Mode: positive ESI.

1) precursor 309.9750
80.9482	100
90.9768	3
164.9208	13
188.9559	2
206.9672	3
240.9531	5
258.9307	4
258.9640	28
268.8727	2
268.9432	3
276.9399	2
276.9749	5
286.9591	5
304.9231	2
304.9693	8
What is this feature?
Likely inorganic or metal-containing ion. Retention 0.6 min.

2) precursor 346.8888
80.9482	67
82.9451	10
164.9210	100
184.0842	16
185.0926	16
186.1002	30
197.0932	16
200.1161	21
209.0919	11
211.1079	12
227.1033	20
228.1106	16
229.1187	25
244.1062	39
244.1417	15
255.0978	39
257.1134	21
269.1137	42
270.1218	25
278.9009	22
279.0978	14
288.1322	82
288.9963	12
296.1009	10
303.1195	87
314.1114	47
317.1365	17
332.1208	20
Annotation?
Likely inorganic or metal-containing ion. This scan alone may not settle the call. Retention 0.6 min.

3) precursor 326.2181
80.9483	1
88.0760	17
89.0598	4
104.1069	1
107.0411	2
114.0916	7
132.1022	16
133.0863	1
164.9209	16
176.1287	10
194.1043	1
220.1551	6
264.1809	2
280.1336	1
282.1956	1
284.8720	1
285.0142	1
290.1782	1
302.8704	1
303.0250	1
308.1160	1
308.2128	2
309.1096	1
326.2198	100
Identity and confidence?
By mass alone: 132.1022 C6H14NO2+, 114.0916 C6H12NO+, 104.1069 C5H14NO+, 89.0598 C4H9O2+, 88.0760 C4H10NO+. Often a marker: 89.0598 (polyethylene glycol unit); isomers are possible. No confident formula. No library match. Retention 0.7 min.

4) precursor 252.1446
86.0967	2
104.1072	100	C5H14NO+ (C5H8O5 lost)
132.1021	19	C6H14NO2+ (C4H8O4 lost)
252.1441	90	C10H22NO6+ precursor
What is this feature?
Ion C10H22NO6+, likely [M]+ of C10H22NO6; structure open. Retention 0.8 min.
Ranked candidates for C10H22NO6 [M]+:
- C[N+](C)(C)CCOC(=O)C(O)C(O)C(O)CO (in silico) (0.20)
- other (0.80)

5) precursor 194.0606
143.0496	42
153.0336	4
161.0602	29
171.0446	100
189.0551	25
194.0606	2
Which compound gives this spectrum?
Likely calcium adduct ion: CaC7H12N3O+. Retention 0.8 min.

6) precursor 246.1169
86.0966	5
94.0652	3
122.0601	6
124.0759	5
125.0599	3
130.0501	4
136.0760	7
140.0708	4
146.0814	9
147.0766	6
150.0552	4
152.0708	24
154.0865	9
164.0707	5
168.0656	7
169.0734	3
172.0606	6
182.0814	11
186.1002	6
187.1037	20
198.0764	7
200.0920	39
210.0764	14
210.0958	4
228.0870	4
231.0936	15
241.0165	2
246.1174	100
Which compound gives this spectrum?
Tentatively Palythine, COC1=C(NCC(=O)O)CC(O)(CO)CC1=N (C10H16N2O5, [M+H]+). Likely class: Carboxylic acids and derivatives. The selected precursor is its M+1 isotope peak. Retention 0.9 min.

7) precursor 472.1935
124.0758	3
149.0715	8	C8H9N2O+
150.0790	11	C8H10N2O+•
151.0872	5	C8H11N2O+
152.0712	9	C8H10NO2+
163.0869	18	C9H11N2O+
164.0710	9	C9H10NO2+
165.1023	10	C9H13N2O+
166.0862	5	C9H12NO2+
169.0973	3
180.1025	3
194.0687	8
195.0771	2
197.0926	4
201.1244	4
207.0772	3
209.0925	100	C10H13N2O3+
210.0759	3
213.0873	4
224.0921	4
227.1029	23	C10H15N2O4+
245.1137	25	C10H17N2O5+
246.0976	8	C10H16NO6+
404.1457	8	C19H22N3O7+ (CH8O3 lost)
421.1478	3
436.1717	22	C20H26N3O8+ (2 H2O lost)
454.1826	64	C20H28N3O9+ (H2O lost)
472.1951	22	C20H30N3O10+ precursor
Which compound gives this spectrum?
Tentative composition C20H30N3O10+. Retention 0.9 min.

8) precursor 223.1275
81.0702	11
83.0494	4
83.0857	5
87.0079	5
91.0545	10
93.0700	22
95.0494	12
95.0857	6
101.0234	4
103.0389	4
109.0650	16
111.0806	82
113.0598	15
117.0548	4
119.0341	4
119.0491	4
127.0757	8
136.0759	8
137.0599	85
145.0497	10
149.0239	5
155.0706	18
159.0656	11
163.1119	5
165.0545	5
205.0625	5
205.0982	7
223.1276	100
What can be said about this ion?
By mass alone: 119.0341 C4H7O4+, 103.0389 C4H7O3+, 95.0857 C7H11+, 93.0700 C7H9+, 91.0545 C7H7+, 83.0857 C6H11+, 81.0702 C6H9+. No confident formula. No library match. Retention 1.0 min.

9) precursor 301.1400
86.0965	3	C5H12N+
89.0598	2	C4H9O2+
101.0233	2	C4H5O3+
110.0604	2	C6H8NO+ (C7H13NO5 lost)
128.0710	4	C6H10NO2+ (C7H11NO4 lost)
130.0498	1	C5H8NO3+ (C8H13NO3 lost)
140.0708	3	C7H10NO2+ (C6H11NO4 lost)
152.0703	1	C8H10NO2+ (C5H11NO4 lost)
159.0653	3	C7H11O4+ (C6H10N2O2 lost)
165.0661	2	C8H9N2O2+ (C5H12O4 lost)
167.0820	2	C8H11N2O2+ (C5H10O4 lost)
194.0816	2	C10H12NO3+ (C3H9NO3 lost)
209.0562	2
212.1399	2
213.0875	13	C9H13N2O4+ (C4H8O2 lost)
222.1126	2	C12H16NO3+ (CH5NO3 lost)
237.0862	2
241.1201	2
242.1264	5	C11H18N2O4+•
253.1181	2	C12H17N2O4+ (CH4O2 lost)
255.1383	2
257.0775	10	C10H13N2O6+ (C3H8 lost)
258.1454	10
266.0679	2
283.1308	5
284.0768	2
286.1170	7	C12H18N2O6+•
301.1405	100	C13H21N2O6+ precursor
Identity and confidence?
Ion C13H21N2O6+, likely [M+H]+ of C13H20N2O6; structure open. Retention 1.2 min.

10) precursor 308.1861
84.0448	1	C4H6NO+
84.0810	1	C5H10N+
85.0286	2	C4H5O2+
99.0444	1	C5H7O2+
104.1072	1	C5H14NO+
111.0445	1	C6H7O2+ (C11H19NO2 lost)
122.0970	1	C8H12N+ (C9H14O4 lost)
123.1044	4
134.0961	1	C9H12N+ (C8H14O4 lost)
138.0551	1	C7H8NO2+ (C10H18O2 lost)
178.0867	1	C10H12NO2+ (C7H14O2 lost)
178.1599	1	C12H20N+ (C5H6O4 lost)
202.0874	1
247.1098	1
248.0933	1
255.0861	1
262.1102	1
263.1030	1
264.1796	1
272.1291	1
273.0949	1
290.0703	1
290.1086	2
290.1438	2
290.1770	1
291.0995	2
291.1353	3
308.1864	100	C17H26NO4+ precursor
Best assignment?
Tentative composition C17H26NO4+. Retention 1.3 min.

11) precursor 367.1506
144.0812	14	C10H10N+
156.0807	17	C11H10N+
170.0603	10	C11H8NO+ (C6H15NO6 lost)
184.0761	13	C12H10NO+ (C5H13NO6 lost)
188.0708	16	C11H10NO2+ (C6H13NO5 lost)
202.0870	15	C12H12NO2+ (C5H11NO5 lost)
212.0712	7
218.0812	7	C12H12NO3+ (C5H11NO4 lost)
229.0993	25
230.0819	40	C13H12NO3+ (C4H11NO4 lost)
247.1090	25	C13H15N2O3+ (C4H8O4 lost)
254.0815	8	C15H12NO3+ (C2H11NO4 lost)
258.1121	7	C15H16NO3+ (C2H7NO4 lost)
259.1080	7	C14H15N2O3+ (C3H8O4 lost)
260.0907	7
275.1007	7	C11H17NO7+•
303.0979	13	C15H15N2O5+ (C2H8O2 lost)
307.1296	7	C15H19N2O5+ (C2H4O2 lost)
314.1033	8	C17H16NO5+ (2 H2O + NH3 lost)
321.1070	23
331.0921	14
331.1282	14
332.1129	22	C17H18NO6+ (H2O + NH3 lost)
349.1026	46
349.1410	36	C17H21N2O6+ (H2O lost)
350.0888	9
350.1319	16
367.1524	100	C17H23N2O7+ precursor
Annotation?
The ion is C17H23N2O7+. Retention 1.4 min.

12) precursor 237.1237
87.0443	17	C4H7O2+ (C8H10N2O lost)
91.0544	3	C7H7+ (C5H10N2O3 lost)
93.0701	3	C7H9+ (C5H8N2O3 lost)
95.0495	4	C6H7O+ (C6H10N2O2 lost)
107.0494	4	C7H7O+ (C5H10N2O2 lost)
109.0651	5	C7H9O+ (C5H8N2O2 lost)
109.1016	3	C8H13+ (C4H4N2O3 lost)
115.0757	7	C6H11O2+ (C6H6N2O lost)
120.0811	55	C8H10N+ (C4H7NO3 lost)
131.0857	3	C10H11+ (C2H6N2O3 lost)
135.0804	3	C9H11O+ (C3H6N2O2 lost)
136.0762	4	C8H10NO+ (C4H7NO2 lost)
137.0601	5	C8H9O2+ (C4H8N2O lost)
146.0604	10	C9H8NO+ (C3H9NO2 lost)
160.0761	30	C10H10NO+ (C2H7NO2 lost)
164.0711	10	C9H10NO2+ (C3H7NO lost)
172.0757	5	C11H10NO+ (CH7NO2 lost)
189.1026	31	C11H13N2O+ (CH4O2 lost)
191.0836	7
191.1037	4
191.1197	3
192.1026	4	C11H14NO2+ (CH3NO lost)
201.1037	4
202.0870	4	C12H12NO2+ (H2O + NH3 lost)
219.0779	8
219.1134	40	C12H15N2O2+ (H2O lost)
220.0979	5	C12H14NO3+ (NH3 lost)
237.1248	100	C12H17N2O3+ precursor
Best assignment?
The ion is C12H17N2O3+. This scan alone may not settle the call. Retention 1.8 min.

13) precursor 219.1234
87.0444	100	C4H7O2+ (C6H12O3 lost)
131.0706	2
146.0605	3
160.0762	3
Identity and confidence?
Tentative composition C10H19O5+. Retention 2.1 min.

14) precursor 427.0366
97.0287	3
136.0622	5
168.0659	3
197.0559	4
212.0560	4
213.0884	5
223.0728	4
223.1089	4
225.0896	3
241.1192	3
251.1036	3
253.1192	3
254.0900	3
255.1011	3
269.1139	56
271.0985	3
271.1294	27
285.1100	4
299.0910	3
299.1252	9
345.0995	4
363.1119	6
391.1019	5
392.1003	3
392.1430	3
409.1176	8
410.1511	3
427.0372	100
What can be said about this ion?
By mass alone: 168.0659 C8H10NO3+, 136.0622 C5H6N5+, 97.0287 C5H5O2+. No confident formula. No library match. Retention 2.3 min.

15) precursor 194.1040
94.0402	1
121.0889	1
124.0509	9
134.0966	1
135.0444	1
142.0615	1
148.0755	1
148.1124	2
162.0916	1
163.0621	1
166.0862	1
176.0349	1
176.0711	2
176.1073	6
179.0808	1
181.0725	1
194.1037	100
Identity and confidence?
Ion C8H12N5O+, likely [M+H]+ of C8H11N5O; structure open. Retention 2.3 min.

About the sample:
Source given for the study: environmental samples
Mass spectrometer: Q Exactive
Sample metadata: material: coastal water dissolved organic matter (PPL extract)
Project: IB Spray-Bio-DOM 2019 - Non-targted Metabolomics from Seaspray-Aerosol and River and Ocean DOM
